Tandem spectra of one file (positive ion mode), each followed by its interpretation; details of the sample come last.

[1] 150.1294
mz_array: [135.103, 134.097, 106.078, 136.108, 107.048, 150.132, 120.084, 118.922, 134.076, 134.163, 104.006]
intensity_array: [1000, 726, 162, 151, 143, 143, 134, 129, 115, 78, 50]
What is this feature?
Tentative composition C10H16N+. A better scan would help confirm this. It comes off at 2.8 min.
Annotated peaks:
- 134.097 C9H12N+

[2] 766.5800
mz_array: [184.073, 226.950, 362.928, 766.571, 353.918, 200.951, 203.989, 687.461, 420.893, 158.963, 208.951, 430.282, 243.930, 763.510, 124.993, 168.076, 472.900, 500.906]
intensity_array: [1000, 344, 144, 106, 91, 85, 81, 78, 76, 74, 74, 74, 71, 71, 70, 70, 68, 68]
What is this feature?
Tentative composition C44H81NO7P+. Class: Glycerophospholipids. It comes off at 8.8 min.
Annotated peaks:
- 766.571 C44H81NO7P+ (precursor)
- 184.073 C5H15NO4P+
- 168.076 C5H15NO3P+

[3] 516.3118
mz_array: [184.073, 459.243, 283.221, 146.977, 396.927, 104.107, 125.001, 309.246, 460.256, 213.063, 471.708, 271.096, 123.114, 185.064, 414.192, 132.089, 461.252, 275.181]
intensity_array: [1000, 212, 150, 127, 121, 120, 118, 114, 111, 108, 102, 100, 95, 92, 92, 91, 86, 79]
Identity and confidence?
A weak lead: LPC 18:4, C26H46NO7P, [M+H]+. A better scan would help confirm this. It comes off at 5.5 min.
Annotated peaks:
- 275.181 C21H23+
- 184.073 C5H15NO4P+
- 104.107 C5H14NO+

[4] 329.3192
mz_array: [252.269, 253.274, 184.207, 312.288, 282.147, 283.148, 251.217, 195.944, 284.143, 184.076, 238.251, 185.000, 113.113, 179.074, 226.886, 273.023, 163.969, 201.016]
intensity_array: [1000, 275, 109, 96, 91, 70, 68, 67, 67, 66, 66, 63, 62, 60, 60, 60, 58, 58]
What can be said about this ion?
Tentative composition C19H41N2O2+. A better scan would help confirm this. It comes off at 4.5 min.
Annotated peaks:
- 312.288 C19H38NO2+
- 252.269 C17H34N+
- 238.251 C16H32N+
- 184.207 C12H26N+

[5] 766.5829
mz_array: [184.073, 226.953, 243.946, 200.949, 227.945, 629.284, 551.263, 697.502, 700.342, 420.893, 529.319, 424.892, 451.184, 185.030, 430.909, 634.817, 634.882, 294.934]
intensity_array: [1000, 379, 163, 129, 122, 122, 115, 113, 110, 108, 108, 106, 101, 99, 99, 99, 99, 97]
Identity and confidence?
Tentative composition C44H81NO7P+. A better scan would help confirm this. Much of the strong signal is not assigned to this ion. It comes off at 8.9 min.

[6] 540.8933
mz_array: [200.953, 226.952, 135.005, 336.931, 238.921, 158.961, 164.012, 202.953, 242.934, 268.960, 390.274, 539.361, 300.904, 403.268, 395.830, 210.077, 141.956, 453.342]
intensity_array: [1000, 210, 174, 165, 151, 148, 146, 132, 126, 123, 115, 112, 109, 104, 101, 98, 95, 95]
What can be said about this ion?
Likely inorganic or metal-containing ion. A better scan would help confirm this. It comes off at 8.8 min.

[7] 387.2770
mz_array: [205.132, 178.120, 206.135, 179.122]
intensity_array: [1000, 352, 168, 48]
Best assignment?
The ion is C20H36N4NaO2+. A better scan would help confirm this. It comes off at 3.6 min.

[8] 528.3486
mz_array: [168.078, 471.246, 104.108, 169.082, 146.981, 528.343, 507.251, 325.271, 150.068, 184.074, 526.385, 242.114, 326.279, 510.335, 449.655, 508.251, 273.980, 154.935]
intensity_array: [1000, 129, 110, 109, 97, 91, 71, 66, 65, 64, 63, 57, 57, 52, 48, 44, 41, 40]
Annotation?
Tentative composition C28H51NO6P+. It comes off at 6.1 min.
Annotated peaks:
- 528.343 C28H51NO6P+ (precursor)
- 510.335 C28H49NO5P+
- 325.271 C20H37O3+
- 168.078 C5H15NO3P+
- 104.108 C5H14NO+

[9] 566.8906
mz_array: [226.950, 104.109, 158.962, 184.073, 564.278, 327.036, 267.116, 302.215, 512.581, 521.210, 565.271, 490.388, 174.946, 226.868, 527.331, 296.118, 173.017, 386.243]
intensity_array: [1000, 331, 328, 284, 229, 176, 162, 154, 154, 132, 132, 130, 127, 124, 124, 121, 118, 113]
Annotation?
Likely salt cluster ion: C8O8F12Na5+. A better scan would help confirm this. It comes off at 8.6 min.

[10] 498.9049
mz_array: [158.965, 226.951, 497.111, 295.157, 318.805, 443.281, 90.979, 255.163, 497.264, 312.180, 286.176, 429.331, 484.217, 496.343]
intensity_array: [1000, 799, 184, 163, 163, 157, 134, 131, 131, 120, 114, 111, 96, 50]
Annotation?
Likely inorganic or metal-containing ion. It comes off at 9.1 min.

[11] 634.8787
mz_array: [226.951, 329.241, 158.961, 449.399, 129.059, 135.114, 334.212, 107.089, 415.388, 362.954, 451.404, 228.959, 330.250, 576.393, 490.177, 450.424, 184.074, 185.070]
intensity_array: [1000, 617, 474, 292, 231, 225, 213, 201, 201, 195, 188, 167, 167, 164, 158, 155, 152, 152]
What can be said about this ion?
Likely inorganic or metal-containing ion. A better scan would help confirm this. It comes off at 9.0 min.

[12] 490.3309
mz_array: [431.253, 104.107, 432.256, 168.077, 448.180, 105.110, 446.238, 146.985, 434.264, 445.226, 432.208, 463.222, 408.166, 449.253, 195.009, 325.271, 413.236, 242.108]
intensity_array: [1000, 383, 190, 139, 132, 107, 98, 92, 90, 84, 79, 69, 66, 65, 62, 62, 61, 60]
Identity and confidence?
A weak lead: LPC O-15:0, C23H50NO6P, [M+Na]+. It comes off at 6.1 min.
Annotated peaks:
- 434.264 C19H42NNaO6P+
- 431.253 C20H41NaO6P+
- 146.985 C4H4O4P+
- 104.107 C5H14NO+

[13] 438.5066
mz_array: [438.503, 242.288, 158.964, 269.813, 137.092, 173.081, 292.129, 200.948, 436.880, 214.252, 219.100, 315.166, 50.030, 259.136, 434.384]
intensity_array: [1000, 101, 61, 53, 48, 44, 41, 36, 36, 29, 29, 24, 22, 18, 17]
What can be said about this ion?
Tentative composition C30H64N+. It comes off at 9.1 min.

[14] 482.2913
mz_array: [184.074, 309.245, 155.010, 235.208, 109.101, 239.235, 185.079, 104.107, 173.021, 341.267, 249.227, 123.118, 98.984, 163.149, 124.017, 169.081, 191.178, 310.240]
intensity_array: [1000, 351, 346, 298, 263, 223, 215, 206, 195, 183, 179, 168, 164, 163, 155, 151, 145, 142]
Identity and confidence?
Tentative composition C22H45NO8P+. Another ion of the same compound would help confirm this. It comes off at 5.9 min.
Annotated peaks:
- 341.267 C20H37O4+
- 309.245 C19H33O3+
- 239.235 C16H31O+
- 191.178 C14H23+
- 163.149 C12H19+
- 155.010 C3H8O5P+
- 123.118 C9H15+
- 109.101 C8H13+
- 104.107 C5H14NO+
- 98.984 H4O4P+

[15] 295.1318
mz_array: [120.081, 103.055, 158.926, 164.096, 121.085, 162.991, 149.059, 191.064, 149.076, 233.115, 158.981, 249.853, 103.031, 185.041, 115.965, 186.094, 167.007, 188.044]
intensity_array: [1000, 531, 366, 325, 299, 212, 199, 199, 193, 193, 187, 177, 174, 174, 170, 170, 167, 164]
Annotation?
Tentative composition C14H19N2O5+. A better scan would help confirm this. It comes off at 2.5 min.

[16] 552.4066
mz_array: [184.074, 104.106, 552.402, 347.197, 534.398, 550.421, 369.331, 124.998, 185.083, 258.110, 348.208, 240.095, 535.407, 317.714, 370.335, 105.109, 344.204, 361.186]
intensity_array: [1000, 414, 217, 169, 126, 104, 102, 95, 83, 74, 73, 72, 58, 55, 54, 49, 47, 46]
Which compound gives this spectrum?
A weak lead: LPC 20:0, C28H58NO7P, [M+H]+. It comes off at 7.5 min.
Annotated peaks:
- 552.402 C28H59NO7P+ (precursor)
- 124.998 C2H6O4P+
- 104.106 C5H14NO+

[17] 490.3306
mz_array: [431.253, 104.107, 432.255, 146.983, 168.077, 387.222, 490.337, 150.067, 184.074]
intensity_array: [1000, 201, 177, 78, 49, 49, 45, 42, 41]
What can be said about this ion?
A weak lead: LPC O-15:0, C23H50NO6P, [M+Na]+. It comes off at 6.1 min.
Annotated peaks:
- 431.253 C20H41NaO6P+
- 387.222 C18H37NaO5P+
- 104.107 C5H14NO+

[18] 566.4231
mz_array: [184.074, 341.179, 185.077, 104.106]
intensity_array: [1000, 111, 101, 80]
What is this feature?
A weak lead: LPC 21:0 or its isomer PC O-21:0, C29H60NO7P, [M+H]+. A better scan would help confirm this. It comes off at 7.5 min.
Annotated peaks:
- 104.106 C5H14NO+

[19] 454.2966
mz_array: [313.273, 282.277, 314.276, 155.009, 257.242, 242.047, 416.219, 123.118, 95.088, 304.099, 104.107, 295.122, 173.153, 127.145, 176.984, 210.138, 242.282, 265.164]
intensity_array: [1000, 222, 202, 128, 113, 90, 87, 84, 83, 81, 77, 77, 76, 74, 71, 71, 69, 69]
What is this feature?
A weak lead: LPE 16:0, C21H44NO7P, [M+H]+. It comes off at 6.2 min.
Annotated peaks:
- 313.273 C19H37O3+
- 282.277 C18H36NO+
- 242.282 C16H36N+
- 173.153 C10H21O2+
- 155.009 C3H8O5P+
- 123.118 C9H15+
- 104.107 C5H14NO+

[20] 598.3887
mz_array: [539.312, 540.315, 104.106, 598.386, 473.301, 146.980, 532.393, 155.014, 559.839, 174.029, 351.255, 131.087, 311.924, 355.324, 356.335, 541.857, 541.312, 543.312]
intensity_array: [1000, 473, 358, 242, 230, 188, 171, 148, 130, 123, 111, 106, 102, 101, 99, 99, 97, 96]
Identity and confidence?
A weak lead: LPC 22:2, C30H58NO7P, [M+Na]+. Another ion of the same compound would help confirm this. It comes off at 7.1 min.
Annotated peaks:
- 598.386 C30H58NNaO7P+ (precursor)
- 539.312 C27H49NaO7P+
- 355.324 C22H43O3+
- 351.255 C21H35O4+
- 146.980 C2H5NaO4P+
- 104.106 C5H14NO+

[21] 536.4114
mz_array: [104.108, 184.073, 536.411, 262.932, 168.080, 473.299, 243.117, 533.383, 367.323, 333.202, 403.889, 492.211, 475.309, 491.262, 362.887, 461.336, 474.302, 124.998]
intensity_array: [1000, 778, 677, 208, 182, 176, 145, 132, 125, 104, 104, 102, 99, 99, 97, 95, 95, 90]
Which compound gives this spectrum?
A weak lead: LPC O-20:1, C28H58NO6P, [M+H]+. It comes off at 7.2 min.
Annotated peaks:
- 536.411 C28H59NO6P+ (precursor)
- 461.336 C25H50O5P+
- 184.073 C5H15NO4P+
- 168.080 C12H10N+
- 124.998 C2H6O4P+
- 104.108 C5H14NO+

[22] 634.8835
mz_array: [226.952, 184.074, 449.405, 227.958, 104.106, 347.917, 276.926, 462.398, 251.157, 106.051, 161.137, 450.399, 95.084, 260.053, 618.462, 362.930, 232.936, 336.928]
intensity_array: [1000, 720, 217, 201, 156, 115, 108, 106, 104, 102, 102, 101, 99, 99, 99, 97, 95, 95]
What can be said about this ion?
Likely inorganic or metal-containing ion. A better scan would help confirm this. It comes off at 9.1 min.

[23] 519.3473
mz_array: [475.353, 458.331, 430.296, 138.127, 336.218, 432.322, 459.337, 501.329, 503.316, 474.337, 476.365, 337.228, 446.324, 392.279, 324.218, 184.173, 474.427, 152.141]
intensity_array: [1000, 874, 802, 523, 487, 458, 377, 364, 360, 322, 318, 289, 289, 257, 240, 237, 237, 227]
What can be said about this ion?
Tentative composition C29H47N2O6+. A better scan would help confirm this. It comes off at 4.8 min.
Annotated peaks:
- 503.316 C28H43N2O6+
- 501.329 C29H45N2O5+
- 475.353 C28H47N2O4+
- 458.331 C28H44NO4+
- 446.324 C27H44NO4+
- 430.296 C26H40NO4+
- 392.279 C23H38NO4+
- 337.228 C15H33N2O6+
- 336.218 C19H30NO4+
- 324.218 C18H30NO4+
- 138.127 C9H16N+

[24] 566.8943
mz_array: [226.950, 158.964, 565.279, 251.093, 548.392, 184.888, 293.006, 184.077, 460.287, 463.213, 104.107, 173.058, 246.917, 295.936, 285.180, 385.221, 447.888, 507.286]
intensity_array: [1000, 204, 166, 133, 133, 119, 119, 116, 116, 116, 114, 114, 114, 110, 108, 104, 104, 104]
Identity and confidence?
Likely salt cluster ion: C8O8F12Na5+. A better scan would help confirm this. It comes off at 8.6 min.

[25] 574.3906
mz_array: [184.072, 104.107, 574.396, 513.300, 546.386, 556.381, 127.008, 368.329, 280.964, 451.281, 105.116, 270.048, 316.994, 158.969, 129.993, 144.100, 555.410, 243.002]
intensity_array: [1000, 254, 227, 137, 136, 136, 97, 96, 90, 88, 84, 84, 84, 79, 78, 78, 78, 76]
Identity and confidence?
Ion C30H57NO7P+, likely [M+H-H2O]+ of C30H58NO8P; structure open. It comes off at 6.8 min.
Annotated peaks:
- 556.381 C30H55NO6P+
- 546.386 C29H57NO6P+
- 451.281 C22H44O7P+
- 184.072 C5H15NO4P+
- 158.969 CH4O7P+
- 144.100 C7H14NO2+
- 104.107 C5H14NO+

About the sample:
Organism listed for the study: Scleractinia
Mass spectrometer: maXis
Preparation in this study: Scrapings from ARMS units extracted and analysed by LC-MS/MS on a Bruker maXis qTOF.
Sample metadata: material: ARMS unit scrapings; setting: coral reef with pH gradient, Papua New Guinea; method: maXis qTOF LC-MS
Dataset: Papua New Guinea pH gradient ARMS
Tags: marine, coral, ARMS
